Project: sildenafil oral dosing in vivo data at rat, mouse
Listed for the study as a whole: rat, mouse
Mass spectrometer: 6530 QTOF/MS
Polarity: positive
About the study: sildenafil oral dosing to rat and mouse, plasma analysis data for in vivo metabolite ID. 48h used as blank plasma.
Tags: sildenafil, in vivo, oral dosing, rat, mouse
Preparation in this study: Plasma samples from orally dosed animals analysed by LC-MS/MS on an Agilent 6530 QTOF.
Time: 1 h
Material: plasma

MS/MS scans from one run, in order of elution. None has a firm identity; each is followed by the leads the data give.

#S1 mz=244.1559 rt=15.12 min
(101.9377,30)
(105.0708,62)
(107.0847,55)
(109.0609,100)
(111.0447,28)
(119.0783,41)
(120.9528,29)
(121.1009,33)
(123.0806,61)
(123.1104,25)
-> By mass alone: 121.1009 C9H13+. No formula scored well. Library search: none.

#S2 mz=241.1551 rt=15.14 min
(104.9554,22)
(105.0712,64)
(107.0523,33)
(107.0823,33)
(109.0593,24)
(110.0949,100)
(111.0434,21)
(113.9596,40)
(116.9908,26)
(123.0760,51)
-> Ion formula probably C12H21N2O3+. Some main peaks are unassigned, so the spectrum may be mixed.

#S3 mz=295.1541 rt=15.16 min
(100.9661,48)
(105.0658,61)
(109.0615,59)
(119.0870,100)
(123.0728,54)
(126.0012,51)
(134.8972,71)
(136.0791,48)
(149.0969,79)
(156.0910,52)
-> Losses from the precursor: C6H10O4 to 149.0969. By mass alone: 105.0658 C3H9N2O2+. No formula scored well. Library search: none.

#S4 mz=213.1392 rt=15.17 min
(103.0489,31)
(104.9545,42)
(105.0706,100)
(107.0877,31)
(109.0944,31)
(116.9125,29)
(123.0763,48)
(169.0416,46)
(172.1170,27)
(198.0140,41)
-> Ion formula probably C14H17N2+. Some main peaks are unassigned, so the spectrum may be mixed.

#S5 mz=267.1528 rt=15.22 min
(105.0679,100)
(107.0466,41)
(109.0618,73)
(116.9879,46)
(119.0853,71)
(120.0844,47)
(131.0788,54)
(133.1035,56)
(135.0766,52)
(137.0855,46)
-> By mass alone: 119.0853 C9H11+. No formula scored well. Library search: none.

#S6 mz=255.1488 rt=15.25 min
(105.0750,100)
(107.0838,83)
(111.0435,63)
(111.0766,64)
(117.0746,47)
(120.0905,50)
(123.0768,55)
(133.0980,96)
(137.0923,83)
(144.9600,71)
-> No formula scored well. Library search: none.

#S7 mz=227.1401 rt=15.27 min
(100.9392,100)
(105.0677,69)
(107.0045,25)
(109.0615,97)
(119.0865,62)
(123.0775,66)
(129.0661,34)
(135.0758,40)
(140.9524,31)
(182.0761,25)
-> By mass alone: 129.0661 C5H9N2O2+. No formula scored well. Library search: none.

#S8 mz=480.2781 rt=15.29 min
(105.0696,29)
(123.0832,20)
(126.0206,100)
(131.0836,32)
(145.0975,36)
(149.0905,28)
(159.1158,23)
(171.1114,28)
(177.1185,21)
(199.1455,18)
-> Ion formula probably C26H42NO5S+. Some main peaks are unassigned, so the spectrum may be mixed.

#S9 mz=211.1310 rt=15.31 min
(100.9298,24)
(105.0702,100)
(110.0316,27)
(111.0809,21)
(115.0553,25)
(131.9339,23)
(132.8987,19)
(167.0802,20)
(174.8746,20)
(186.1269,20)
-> No formula scored well. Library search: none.

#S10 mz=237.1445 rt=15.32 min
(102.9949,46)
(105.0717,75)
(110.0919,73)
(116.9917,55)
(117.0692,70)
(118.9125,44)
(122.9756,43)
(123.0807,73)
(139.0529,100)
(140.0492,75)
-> No formula scored well. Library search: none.

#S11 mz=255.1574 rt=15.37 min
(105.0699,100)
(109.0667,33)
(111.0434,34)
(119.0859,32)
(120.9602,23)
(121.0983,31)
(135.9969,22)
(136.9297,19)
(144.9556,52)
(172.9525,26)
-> Ion formula probably C12H24NaO4+. Some main peaks are unassigned, so the spectrum may be mixed.

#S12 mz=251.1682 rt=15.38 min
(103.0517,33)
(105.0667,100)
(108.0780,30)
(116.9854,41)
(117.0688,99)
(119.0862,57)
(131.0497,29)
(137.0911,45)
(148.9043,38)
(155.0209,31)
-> No formula scored well. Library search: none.

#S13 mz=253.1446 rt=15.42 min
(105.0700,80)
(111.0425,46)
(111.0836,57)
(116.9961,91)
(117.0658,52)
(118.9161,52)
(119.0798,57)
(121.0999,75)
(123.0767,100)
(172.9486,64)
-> By mass alone: 105.0700 C8H9+. No formula scored well. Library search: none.

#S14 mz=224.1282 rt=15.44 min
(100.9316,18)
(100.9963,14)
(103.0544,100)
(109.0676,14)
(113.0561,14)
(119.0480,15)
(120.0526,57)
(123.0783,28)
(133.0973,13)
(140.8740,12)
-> Ion formula probably C12H18NO3+. Some main peaks are unassigned, so the spectrum may be mixed.

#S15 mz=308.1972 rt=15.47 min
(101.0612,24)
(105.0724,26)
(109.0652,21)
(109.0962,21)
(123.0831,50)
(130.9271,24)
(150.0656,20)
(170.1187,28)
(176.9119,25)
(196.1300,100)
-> Ion formula probably C16H26N3O3+. This scan alone may not settle the call. Some main peaks are unassigned, so the spectrum may be mixed.
